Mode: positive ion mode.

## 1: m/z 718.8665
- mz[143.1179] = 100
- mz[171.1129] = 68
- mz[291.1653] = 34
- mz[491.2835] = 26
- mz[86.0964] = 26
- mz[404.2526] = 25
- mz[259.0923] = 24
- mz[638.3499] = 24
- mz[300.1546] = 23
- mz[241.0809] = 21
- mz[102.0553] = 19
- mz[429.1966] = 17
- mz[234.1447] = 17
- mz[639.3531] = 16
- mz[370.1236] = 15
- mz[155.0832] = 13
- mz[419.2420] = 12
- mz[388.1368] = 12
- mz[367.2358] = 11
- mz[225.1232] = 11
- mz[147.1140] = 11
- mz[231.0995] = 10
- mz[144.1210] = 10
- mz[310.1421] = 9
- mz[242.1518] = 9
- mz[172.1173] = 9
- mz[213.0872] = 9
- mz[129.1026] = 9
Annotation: Low-mass fragments fit 129.1026 C6H13N2O+, 102.0553 C4H8NO2+, 86.0964 C5H12N+. Retention 253 s.

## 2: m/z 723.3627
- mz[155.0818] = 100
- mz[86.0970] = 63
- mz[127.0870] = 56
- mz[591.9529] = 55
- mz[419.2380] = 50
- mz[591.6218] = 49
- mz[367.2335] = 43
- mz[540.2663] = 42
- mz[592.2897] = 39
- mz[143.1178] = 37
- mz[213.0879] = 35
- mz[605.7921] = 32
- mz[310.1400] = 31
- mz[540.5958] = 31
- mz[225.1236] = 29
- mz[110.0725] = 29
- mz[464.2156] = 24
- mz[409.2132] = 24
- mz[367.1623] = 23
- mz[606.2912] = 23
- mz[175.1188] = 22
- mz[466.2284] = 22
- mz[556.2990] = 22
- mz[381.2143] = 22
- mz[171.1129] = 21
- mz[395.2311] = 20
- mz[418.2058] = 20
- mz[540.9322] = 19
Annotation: Low-mass fragments fit 155.0818 C7H11N2O2+, 127.0870 C6H11N2O+, 86.0970 C5H12N+. Retention 253 s.

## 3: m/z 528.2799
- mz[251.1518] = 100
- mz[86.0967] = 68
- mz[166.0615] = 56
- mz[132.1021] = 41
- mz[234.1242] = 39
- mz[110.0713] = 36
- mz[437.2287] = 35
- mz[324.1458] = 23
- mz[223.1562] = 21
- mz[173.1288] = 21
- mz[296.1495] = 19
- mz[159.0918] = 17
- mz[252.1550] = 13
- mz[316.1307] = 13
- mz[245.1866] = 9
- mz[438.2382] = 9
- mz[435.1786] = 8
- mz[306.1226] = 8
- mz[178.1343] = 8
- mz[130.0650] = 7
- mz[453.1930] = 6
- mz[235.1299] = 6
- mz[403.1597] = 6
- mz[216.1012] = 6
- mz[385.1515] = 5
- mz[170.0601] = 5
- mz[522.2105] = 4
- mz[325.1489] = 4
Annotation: Low-mass fragments fit 132.1021 C6H14NO2+, 110.0713 C5H8N3+, 86.0967 C5H12N+. Retention 254 s.

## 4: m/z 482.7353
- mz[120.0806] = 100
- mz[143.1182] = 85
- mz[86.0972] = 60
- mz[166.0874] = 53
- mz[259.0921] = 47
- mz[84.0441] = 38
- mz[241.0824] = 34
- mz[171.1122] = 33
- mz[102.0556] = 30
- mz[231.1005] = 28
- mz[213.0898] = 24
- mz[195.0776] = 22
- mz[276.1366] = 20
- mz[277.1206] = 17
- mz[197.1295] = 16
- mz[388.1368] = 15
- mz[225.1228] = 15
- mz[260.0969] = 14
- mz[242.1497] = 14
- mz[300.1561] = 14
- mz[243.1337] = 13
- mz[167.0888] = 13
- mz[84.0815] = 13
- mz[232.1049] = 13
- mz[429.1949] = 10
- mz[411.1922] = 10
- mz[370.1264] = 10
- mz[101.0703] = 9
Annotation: Low-mass fragments fit 143.1182 C7H15N2O+, 120.0806 C8H10N+, 86.0972 C5H12N+. Retention 257 s.

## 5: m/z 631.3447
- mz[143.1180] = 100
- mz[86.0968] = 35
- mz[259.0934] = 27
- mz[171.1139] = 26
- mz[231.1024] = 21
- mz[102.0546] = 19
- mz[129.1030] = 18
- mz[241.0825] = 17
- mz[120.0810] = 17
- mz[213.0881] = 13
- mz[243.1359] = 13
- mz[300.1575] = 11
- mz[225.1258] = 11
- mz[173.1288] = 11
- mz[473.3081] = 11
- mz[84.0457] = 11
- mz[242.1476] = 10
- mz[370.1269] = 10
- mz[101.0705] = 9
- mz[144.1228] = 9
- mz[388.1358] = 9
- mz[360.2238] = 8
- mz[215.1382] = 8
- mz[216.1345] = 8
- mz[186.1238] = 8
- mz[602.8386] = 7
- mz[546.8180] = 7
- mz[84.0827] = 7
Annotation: Low-mass fragments fit 143.1180 C7H15N2O+, 102.0546 C4H8NO2+, 86.0968 C5H12N+. Retention 257 s.

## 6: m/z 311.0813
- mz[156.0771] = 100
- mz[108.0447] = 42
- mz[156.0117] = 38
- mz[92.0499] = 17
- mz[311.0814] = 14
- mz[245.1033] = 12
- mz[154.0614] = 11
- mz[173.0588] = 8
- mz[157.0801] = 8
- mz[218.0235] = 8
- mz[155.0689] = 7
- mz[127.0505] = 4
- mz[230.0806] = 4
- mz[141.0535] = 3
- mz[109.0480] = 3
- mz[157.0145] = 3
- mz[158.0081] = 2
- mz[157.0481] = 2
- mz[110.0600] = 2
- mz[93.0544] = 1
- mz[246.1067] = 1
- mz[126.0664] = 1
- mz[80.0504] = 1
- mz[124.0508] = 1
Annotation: [M+H]+ of C12H14N4O4S, probably Sulfadimethoxine, COc1cc(NS(=O)(=O)c2ccc(N)cc2)nc(OC)n1. Likely class: Benzene and substituted derivatives. (p = 0.79). Retention 265 s.
Structure candidates for C12H14N4O4S [M+H]+, most likely first: Sulfadimethoxine, COc1cc(NS(=O)(=O)c2ccc(N)cc2)nc(OC)n1 0.79 | sulphamoprine, COc1cc(OC)nc(NS(=O)(=O)c2ccc(N)cc2)n1 0.09 | Sulfadoxine, COc1ncnc(NS(=O)(=O)c2ccc(N)cc2)c1OC 0.05 | something else 0.07

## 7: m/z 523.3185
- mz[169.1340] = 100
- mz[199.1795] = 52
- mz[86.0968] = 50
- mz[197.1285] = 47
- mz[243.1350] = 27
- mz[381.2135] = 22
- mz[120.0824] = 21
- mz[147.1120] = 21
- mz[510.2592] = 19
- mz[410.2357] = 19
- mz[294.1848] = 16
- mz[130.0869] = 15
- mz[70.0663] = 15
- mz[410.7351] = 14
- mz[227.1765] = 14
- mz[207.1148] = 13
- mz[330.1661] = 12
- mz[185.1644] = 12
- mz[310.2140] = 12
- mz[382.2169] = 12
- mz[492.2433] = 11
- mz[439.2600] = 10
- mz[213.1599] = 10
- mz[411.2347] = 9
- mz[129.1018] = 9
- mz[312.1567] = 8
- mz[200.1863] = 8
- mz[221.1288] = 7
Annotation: Low-mass fragments fit 169.1340 C9H17N2O+, 130.0869 C6H12NO2+, 86.0968 C5H12N+. Retention 267 s.

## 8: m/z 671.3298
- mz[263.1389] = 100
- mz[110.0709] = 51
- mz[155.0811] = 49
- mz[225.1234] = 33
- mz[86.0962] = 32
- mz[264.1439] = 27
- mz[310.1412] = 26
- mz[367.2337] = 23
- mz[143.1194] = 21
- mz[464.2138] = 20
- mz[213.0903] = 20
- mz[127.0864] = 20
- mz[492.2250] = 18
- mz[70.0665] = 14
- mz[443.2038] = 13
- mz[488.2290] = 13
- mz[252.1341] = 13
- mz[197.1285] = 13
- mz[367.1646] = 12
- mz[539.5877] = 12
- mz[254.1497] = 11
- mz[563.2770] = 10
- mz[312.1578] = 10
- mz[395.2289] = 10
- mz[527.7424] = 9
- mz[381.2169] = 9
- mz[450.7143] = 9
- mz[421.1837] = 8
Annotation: Low-mass fragments fit 110.0709 C5H8N3+, 86.0962 C5H12N+. Retention 269 s.

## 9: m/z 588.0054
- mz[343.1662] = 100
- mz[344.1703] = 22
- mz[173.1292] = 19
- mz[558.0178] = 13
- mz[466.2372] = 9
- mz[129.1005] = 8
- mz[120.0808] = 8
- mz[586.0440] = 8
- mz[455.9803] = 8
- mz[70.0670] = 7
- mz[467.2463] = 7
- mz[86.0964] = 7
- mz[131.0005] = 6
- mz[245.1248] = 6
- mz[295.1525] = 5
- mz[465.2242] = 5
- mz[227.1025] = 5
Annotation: Low-mass fragments fit 120.0808 C8H10N+, 86.0964 C5H12N+. Retention 277 s.

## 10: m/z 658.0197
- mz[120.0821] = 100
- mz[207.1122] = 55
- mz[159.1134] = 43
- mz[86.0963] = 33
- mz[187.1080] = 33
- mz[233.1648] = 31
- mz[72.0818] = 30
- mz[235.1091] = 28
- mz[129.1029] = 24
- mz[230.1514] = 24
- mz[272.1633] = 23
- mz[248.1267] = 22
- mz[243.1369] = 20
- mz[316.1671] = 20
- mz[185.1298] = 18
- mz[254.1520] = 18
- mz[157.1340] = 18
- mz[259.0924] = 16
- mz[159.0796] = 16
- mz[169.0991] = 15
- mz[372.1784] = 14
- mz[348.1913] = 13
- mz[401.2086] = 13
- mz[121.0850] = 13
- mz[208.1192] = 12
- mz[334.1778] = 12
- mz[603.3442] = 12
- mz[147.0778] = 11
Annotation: Low-mass fragments fit 159.1134 C7H15N2O2+, 129.1029 C6H13N2O+, 86.0963 C5H12N+. Retention 285 s.

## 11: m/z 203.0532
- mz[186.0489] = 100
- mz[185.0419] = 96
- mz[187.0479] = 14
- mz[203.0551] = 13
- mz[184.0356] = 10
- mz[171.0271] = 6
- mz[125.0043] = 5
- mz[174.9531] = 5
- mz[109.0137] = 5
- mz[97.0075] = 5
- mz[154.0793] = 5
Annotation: Mass differences fit H2O to 185.0419. Ion formula C12H11OS+; adduct and structure open. A better scan would help confirm this. Retention 294 s.

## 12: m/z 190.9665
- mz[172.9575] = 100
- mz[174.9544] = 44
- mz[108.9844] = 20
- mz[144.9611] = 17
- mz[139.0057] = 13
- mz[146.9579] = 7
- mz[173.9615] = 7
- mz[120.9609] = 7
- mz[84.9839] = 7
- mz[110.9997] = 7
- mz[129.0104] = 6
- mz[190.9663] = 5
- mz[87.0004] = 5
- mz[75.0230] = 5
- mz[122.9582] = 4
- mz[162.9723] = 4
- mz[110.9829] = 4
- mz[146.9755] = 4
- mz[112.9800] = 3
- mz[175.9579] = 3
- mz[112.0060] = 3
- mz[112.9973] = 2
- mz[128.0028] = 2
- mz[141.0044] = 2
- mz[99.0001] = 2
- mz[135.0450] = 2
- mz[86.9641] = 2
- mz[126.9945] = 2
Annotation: Mass differences fit CH2O2 to 144.9611. Ion C7H5Cl2O2+, likely [M+H]+ of C7H4Cl2O2; structure open. Retention 296 s.

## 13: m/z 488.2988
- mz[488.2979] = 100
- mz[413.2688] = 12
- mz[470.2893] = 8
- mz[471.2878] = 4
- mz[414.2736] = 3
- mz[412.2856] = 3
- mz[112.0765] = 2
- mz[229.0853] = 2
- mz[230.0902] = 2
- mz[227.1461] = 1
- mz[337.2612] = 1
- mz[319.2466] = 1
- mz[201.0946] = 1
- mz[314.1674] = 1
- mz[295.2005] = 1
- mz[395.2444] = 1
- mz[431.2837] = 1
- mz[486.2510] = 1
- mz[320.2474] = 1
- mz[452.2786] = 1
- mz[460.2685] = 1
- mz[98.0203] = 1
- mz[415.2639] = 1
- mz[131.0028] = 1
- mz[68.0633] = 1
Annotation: Mass differences fit H2O to 470.2893. [M+Na]+ of C26H43NO6; probably glycocholic acid, CC(CCC(=O)NCC(=O)O)C1CCC2C3C(O)CC4CC(O)CCC4(C)C3CC(O)C12C or a near isomer. Likely class: Steroids and steroid derivatives. (p = 0.75). Retention 318 s.
Structure candidates for C26H43NO6 [M+Na]+, most likely first: glycocholic acid, CC(CCC(=O)NCC(=O)O)C1CCC2C3C(O)CC4CC(O)CCC4(C)C3CC(O)C12C 0.36 | CC(CCC(=O)NCC(=O)O)C1CCC2C3CC(O)C4CC(O)CCC4(C)C3CC(O)C12C 0.11 | CC(CCC(=O)NCC(=O)O)C1CCC2C3(O)CCC4CC(O)CCC4(C)C3CC(O)C12C 0.05 | something else 0.48

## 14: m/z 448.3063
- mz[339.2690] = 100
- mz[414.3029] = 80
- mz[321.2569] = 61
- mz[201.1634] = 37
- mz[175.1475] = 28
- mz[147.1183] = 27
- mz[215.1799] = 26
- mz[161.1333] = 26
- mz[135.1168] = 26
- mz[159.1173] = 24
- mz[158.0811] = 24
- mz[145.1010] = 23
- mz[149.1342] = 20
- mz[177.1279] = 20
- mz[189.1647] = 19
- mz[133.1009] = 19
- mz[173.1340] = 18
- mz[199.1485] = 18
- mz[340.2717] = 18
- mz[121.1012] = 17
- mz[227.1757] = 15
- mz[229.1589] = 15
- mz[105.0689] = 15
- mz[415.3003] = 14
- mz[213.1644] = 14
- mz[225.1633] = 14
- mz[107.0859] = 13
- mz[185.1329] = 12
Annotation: Tentatively glycocholic acid, CC(CCC(=O)NCC(=O)O)C1CCC2C3C(O)CC4CC(O)CCC4(C)C3CC(O)C12C or a related isomer (C26H43NO6, [M+H-H2O]+). Likely class: Steroids and steroid derivatives. (p = 0.66). Retention 319 s.

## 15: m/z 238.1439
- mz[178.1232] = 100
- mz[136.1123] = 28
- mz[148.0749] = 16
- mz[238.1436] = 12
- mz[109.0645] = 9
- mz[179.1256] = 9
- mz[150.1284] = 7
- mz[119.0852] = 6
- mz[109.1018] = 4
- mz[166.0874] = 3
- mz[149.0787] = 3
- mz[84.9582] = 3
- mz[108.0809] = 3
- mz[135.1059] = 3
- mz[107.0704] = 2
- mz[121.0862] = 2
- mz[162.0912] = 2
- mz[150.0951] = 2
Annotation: Mass differences fit C2H4O2 to 178.1232. Ion C13H20NO3+, likely [M+H]+ of C13H19NO3; structure open. (p = 0.85). Retention 332 s.

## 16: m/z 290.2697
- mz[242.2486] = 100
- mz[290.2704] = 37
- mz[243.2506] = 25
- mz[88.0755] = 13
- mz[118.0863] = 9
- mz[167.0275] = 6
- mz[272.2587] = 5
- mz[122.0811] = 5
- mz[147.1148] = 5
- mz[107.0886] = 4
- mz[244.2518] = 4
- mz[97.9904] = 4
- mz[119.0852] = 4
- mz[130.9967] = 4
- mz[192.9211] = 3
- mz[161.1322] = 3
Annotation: Ion C16H36NO3+, likely [M+H]+ of C16H35NO3; structure open. Likely class: Organonitrogen compounds. (p = 0.80). Retention 348 s.
Structure candidates for C16H35NO3 [M+H]+, most likely first: N,N-bis(2-hydroxyethyl)dodecan-1-amine oxide, CCCCCCCCCCCC[N+]([O-])(CCO)CCO 0.46 | something else 0.54

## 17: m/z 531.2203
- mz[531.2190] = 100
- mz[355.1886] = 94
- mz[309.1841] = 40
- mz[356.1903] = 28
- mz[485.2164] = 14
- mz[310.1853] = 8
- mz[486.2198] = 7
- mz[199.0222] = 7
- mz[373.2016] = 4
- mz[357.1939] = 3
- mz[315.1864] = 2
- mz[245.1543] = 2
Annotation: Mass differences fit CH2O2 to 485.2164, C6H8O6 to 355.1886. Ion C26H36NaO10+, likely [M+Na]+ of C26H36O10; structure open. (p = 0.90). Retention 358 s.

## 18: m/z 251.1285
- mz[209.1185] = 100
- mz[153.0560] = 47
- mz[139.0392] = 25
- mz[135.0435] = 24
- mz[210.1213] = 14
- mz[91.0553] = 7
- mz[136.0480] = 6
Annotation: Mass differences fit C2H2O to 209.1185. Ion C14H19O4+, likely [M+H]+ of C14H18O4; structure open. (p = 0.79). Retention 358 s.

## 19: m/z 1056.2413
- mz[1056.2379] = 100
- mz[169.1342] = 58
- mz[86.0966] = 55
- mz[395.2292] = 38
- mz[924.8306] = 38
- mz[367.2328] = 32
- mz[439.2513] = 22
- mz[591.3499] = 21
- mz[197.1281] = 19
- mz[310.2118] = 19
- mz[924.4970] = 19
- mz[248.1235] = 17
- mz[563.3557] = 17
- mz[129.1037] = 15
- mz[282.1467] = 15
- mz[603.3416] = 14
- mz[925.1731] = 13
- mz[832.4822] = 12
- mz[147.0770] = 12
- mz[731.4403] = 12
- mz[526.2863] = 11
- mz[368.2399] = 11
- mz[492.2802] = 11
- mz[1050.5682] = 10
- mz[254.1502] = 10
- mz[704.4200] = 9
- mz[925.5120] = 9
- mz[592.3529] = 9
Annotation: Low-mass fragments fit 169.1342 C9H17N2O+, 86.0966 C5H12N+. Retention 359 s.

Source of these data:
Species: Homo sapiens
Acquired on: maXis
Sample: clinical group: HIV-, Current MDD; material: blood plasma
Project: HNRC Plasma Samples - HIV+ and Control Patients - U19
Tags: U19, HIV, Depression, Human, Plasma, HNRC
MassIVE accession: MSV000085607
